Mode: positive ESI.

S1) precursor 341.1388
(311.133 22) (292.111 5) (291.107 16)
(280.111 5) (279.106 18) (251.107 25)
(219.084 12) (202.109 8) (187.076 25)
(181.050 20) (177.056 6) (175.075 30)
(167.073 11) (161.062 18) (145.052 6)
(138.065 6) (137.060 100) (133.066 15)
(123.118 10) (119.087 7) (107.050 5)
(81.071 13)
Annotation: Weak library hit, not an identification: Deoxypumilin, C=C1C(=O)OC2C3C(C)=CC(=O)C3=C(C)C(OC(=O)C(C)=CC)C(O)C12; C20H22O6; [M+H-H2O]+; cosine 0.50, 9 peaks. tR 3.4 min.

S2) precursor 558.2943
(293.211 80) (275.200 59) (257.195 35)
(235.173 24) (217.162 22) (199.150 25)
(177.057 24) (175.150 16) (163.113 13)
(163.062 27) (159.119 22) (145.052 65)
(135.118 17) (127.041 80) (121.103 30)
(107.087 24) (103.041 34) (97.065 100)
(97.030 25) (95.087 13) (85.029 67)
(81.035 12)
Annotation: By mass alone: 135.118 C10H15+, 97.065 C6H9O+, 85.029 C4H5O2+. tR 3.5 min.

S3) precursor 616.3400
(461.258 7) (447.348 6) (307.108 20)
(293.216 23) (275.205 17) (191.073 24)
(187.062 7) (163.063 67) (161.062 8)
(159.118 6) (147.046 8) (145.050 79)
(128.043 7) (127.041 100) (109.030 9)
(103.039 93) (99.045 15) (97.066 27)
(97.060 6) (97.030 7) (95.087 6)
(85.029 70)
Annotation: By mass alone: 159.118 C12H15+, 103.039 C4H7O3+, 95.087 C7H11+, 85.029 C4H5O2+. tR 3.5 min.

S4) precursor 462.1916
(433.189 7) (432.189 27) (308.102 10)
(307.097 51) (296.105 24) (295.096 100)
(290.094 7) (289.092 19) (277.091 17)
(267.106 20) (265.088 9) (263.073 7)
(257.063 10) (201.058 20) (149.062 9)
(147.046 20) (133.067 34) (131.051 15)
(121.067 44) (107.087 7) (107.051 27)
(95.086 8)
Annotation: By mass alone: 95.086 C7H11+. tR 3.6 min.

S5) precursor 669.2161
(302.110 17) (301.107 57)(C17H17O5+) (269.086 14)
(207.065 8)(C11H11O4+) (177.056 4) (162.066 11)
(161.060 100)(C10H9O2+) (147.046 19) (137.060 7)(C8H9O2+)
(133.067 6)
Annotation: Ion formula probably C34H37O14+. Confidence 0.51. tR 3.7 min.

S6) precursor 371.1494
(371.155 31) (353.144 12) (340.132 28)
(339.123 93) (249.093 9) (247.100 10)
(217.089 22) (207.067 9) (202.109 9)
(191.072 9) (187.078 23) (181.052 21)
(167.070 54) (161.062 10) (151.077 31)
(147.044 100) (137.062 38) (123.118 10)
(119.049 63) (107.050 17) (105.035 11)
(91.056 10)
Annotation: Mass differences fit CH4O to 339.123. By mass alone: 123.118 C9H15+, 107.050 C7H7O+. tR 3.7 min.

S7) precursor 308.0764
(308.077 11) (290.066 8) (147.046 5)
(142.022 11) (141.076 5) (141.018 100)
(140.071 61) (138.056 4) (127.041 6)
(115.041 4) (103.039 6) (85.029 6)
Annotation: By mass alone: 103.039 C4H7O3+, 85.029 C4H5O2+. tR 3.7 min.

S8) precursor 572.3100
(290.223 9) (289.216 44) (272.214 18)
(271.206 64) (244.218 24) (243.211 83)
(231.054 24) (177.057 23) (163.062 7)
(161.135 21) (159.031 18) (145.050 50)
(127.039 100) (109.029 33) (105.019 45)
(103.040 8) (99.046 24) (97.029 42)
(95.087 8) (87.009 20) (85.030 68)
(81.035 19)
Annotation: By mass alone: 127.039 C6H7O3+, 109.029 C6H5O2+, 105.019 C3H5O4+, 97.029 C5H5O2+. tR 3.8 min.

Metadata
Species: Zea mays
Instrument: Q-Exactive
Sample: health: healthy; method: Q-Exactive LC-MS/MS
Study: 3D-Maize I
Accession: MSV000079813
